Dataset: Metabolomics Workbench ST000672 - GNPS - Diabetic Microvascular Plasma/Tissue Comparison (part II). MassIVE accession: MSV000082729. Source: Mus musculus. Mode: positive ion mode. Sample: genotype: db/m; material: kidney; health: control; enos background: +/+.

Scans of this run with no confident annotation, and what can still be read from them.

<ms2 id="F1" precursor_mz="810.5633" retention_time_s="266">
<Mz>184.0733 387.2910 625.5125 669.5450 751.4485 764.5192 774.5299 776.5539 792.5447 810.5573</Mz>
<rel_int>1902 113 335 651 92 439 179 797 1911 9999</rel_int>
<assignment>"" "C25H39O3+" "" "C43H73O5+" "" "C43H75NO8P+ (C2H6O lost)" "" "" "" "precursor"</assignment>
</ms2>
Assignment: Best ion formula, uncertain: C45H81NO9P+.

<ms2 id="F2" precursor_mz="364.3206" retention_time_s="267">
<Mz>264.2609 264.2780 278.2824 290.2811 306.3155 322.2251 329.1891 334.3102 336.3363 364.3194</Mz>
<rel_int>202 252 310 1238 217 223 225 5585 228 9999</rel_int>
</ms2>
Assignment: Neutral losses: CH2O to 334.3102. Tentative formulas, best first: C23H42NO2+ 0.63. If right, neutral C23H41NO2, [M+H]+. If C23H42NO2+: fragment formulas: 334.3102 C22H40NO+, 278.2824 C19H36N+. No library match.

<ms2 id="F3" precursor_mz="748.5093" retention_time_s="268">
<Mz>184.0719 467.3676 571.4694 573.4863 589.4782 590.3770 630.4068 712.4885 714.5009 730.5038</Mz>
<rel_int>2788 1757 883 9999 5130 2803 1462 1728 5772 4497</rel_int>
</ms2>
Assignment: Neutral losses: H2O to 730.5038, 2 H2O to 712.4885. No formula scored well. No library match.

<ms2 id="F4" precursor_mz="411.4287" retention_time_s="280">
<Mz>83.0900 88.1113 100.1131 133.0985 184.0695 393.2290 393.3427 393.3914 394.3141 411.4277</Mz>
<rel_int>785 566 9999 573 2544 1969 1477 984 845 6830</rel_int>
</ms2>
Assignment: Fragments with one fitting formula: 100.1131 C6H14N+, 88.1113 C5H14N+. Tentative formulas, best first: C26H55N2O+ 0.10. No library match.

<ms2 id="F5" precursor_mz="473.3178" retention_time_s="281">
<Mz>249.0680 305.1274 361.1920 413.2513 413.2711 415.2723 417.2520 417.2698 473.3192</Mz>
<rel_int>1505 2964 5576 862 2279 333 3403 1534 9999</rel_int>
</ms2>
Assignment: Best ion formula, uncertain: C29H46O3P+. A better scan would help confirm this.

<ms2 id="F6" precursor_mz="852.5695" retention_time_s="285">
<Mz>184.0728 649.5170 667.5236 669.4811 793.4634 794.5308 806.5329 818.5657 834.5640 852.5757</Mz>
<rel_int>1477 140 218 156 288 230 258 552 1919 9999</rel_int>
<assignment>"" "" "" "" "" "C44H77NO9P+ (C3H6O lost)" "C45H77NO9P+ (C2H6O lost)" "" "C47H81NO9P+ (H2O lost)" "precursor"</assignment>
</ms2>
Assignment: Best ion formula, uncertain: C47H83NO10P+.

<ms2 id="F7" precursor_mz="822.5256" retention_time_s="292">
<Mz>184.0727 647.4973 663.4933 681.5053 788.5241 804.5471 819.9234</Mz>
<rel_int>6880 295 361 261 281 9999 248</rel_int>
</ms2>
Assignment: Best ion formula, uncertain: C43H78NNaO10P+. This ion alone may not settle the call.

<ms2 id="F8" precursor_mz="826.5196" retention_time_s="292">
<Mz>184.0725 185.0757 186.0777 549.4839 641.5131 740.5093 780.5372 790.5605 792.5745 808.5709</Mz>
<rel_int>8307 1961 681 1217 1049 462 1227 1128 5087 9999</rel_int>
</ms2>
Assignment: C44H77NO11P+; most likely C44H76NO11P as [M+H]+. No structure assigned.

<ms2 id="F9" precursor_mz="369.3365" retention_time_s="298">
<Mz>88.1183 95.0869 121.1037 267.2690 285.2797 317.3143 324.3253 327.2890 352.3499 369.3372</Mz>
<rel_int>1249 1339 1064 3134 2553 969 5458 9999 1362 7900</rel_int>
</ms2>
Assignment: Fragments with one fitting formula: 95.0869 C7H11+. No formula scored well. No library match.

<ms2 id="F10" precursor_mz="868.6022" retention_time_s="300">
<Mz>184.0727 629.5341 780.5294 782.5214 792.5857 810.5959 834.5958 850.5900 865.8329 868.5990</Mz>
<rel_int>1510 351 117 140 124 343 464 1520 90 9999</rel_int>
<assignment>"" "C37H73O7+" "C47H75NO6P+ (CH12O4 lost)" "" "C46H83NO7P+ (C2H4O3 lost)" "C46H85NO8P+ (C2H2O2 lost)" "" "C48H85NO9P+ (H2O lost)" "" "precursor"</assignment>
</ms2>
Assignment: Tentatively the lipid PC 40:5;O2 (C48H86NO10P, [M+H]+).

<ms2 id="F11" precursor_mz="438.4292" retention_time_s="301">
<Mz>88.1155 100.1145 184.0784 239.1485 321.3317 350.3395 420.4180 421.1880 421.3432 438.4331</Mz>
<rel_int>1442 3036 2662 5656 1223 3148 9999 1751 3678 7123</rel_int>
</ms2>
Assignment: Best ion formula, uncertain: C28H56NO2+.

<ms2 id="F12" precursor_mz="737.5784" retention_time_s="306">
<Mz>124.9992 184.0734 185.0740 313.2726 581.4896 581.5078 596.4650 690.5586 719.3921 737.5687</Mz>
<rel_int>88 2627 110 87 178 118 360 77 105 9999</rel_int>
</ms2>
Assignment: Tentative formulas, best first: C39H82N2O8P+ 0.16. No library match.

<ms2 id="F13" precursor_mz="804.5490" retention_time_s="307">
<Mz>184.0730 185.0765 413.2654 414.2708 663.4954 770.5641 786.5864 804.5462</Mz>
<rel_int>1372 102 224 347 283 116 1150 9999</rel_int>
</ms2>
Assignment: Best ion formula, uncertain: C44H80NNaO8P+. Class: Glycerophospholipids.

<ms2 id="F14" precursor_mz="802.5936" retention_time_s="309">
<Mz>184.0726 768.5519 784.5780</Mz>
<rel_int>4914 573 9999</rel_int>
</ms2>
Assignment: Best ion formula, uncertain: C44H85NO9P+. A better scan would help confirm this.

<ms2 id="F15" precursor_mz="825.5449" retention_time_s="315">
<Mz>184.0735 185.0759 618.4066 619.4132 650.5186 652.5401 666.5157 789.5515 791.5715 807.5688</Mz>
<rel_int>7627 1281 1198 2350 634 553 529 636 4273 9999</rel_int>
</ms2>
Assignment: Best ion formula, uncertain: C45H79NO10P+. What was isolated is the M+1 isotope of that ion.

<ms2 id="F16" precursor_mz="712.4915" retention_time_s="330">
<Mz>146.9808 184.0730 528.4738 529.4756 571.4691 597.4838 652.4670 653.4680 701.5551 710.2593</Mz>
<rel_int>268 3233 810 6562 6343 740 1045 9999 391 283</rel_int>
<assignment>"" "" "" "C32H66O3P+" "C37H63O4+" "" "C37H67NO6P+ (C2H4O2 lost)" "" "" ""</assignment>
</ms2>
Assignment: Best ion formula, uncertain: C39H71NO8P+. A better scan would help confirm this.

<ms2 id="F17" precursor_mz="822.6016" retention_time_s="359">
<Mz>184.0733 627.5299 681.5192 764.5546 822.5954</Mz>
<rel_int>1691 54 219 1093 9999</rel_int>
<assignment>"" "" "C40H74O6P+" "C44H79NO7P+ (C3H6O lost)" "precursor"</assignment>
</ms2>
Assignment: Best ion formula, uncertain: C47H85NO8P+.

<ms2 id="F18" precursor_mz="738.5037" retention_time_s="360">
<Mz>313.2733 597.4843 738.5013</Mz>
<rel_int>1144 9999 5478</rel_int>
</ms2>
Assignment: Composition C41H73NO8P+; not identified further.

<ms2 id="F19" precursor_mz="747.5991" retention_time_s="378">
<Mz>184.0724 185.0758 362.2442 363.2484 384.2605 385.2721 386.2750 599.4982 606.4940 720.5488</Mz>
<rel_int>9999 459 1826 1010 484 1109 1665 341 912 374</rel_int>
<assignment>"" "" "C18H37NO4P+" "" "" "" "" "" "" ""</assignment>
</ms2>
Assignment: Tentatively the lipid SM 36:1;O3 (C41H83N2O7P, [M+H]+).

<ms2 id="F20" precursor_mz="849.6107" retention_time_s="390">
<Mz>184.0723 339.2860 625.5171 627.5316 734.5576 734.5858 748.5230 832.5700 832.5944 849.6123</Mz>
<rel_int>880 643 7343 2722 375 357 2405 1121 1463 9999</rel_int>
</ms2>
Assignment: Best ion formula, uncertain: C49H87NO8P+.

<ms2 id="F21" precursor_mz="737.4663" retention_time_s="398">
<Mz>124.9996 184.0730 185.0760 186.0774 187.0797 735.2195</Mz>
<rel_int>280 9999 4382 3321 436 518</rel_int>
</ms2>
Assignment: Tentatively the lipid PC 28:3;O3 (C36H66NO11P, [M+NH4]+).

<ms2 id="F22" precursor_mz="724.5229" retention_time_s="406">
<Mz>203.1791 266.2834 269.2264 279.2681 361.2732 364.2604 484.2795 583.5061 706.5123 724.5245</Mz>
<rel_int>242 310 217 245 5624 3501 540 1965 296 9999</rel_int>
<assignment>"C15H23+" "C18H36N+" "" "C19H35O+" "C23H37O3+" "C18H39NO4P+" "C25H43NO6P+" "C39H67O3+" "C41H73NO6P+ (H2O lost)" "precursor"</assignment>
</ms2>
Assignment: Tentatively the lipid PE O-36:5 (C41H74NO7P, [M+H]+).

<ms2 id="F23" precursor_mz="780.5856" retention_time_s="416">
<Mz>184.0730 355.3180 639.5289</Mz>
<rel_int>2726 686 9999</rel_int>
<assignment>"" "C22H43O3+" ""</assignment>
</ms2>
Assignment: C45H83NO7P+; most likely C45H82NO7P as [M+H]+. No structure assigned. Class: Glycerophospholipids. A better scan would help confirm this.

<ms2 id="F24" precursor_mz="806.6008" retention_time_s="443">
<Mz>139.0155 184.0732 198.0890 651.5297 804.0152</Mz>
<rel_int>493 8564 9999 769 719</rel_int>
<assignment>"C3H8O4P+" "" "C6H17NO4P+" "" ""</assignment>
</ms2>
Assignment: Best ion formula, uncertain: C47H85NO7P+.

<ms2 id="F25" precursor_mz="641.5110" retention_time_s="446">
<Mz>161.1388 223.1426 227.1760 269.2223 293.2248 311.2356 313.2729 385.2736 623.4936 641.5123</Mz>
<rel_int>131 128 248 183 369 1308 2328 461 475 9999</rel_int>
<assignment>"" "" "" "" "C22H29+" "C22H31O+" "C19H37O3+" "C25H37O3+" "" "precursor"</assignment>
</ms2>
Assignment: Best ion formula, uncertain: C41H69O5+.

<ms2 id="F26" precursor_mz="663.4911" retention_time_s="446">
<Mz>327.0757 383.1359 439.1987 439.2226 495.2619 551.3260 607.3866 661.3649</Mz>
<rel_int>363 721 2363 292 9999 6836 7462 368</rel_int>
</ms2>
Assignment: Composition C41H68NaO5+; not identified further. This ion alone may not settle the call.

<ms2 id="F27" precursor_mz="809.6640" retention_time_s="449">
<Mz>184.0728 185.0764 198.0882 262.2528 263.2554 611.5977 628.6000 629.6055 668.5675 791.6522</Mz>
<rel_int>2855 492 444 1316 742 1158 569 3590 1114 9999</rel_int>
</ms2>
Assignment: Best ion formula, uncertain: C48H90NO8+. What was isolated is the M+1 isotope of that ion.

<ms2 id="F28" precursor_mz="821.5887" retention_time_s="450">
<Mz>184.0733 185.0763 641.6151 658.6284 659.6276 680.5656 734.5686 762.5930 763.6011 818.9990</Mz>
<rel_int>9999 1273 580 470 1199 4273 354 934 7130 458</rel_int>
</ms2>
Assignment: Best ion formula, uncertain: C47H83NO8P+. What was isolated is the M+1 isotope of that ion.

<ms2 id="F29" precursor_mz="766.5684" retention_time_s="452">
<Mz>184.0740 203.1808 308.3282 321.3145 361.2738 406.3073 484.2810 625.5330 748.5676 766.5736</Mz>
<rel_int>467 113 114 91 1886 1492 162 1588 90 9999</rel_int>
<assignment>"" "C15H23+" "" "C22H41O+" "C23H37O3+" "" "C25H43NO6P+" "C38H74O4P+" "C44H79NO6P+ (H2O lost)" "precursor"</assignment>
</ms2>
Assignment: Best ion formula, uncertain: C44H81NO7P+. A better scan would help confirm this.

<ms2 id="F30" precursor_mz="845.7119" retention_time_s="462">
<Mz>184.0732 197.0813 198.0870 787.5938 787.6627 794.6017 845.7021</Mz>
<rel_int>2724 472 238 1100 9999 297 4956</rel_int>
<assignment>"" "C10H13O4+" "" "" "C46H91O9+ (C2H6N2 lost)" "" ""</assignment>
</ms2>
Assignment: Best ion formula, uncertain: C48H97N2O9+. This ion alone may not settle the call.

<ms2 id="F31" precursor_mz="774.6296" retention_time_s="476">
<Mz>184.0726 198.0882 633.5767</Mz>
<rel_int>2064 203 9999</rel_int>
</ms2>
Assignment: Tentatively the lipid PC O-36:1 (C44H88NO7P, [M+H]+). A better scan would help confirm this.

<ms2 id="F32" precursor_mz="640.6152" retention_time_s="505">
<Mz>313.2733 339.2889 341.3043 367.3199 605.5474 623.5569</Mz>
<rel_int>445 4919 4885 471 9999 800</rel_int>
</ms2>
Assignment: Composition C40H82NO4+; not identified further.

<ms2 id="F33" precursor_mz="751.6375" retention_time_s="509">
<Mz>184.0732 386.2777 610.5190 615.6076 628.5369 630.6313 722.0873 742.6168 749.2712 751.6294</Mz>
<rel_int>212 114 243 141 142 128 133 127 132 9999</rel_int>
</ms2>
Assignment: No formula scored well. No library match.

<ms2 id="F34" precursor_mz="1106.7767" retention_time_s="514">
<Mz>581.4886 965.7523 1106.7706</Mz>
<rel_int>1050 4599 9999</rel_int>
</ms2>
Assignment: Best ion formula, uncertain: C66H109NO10P+.
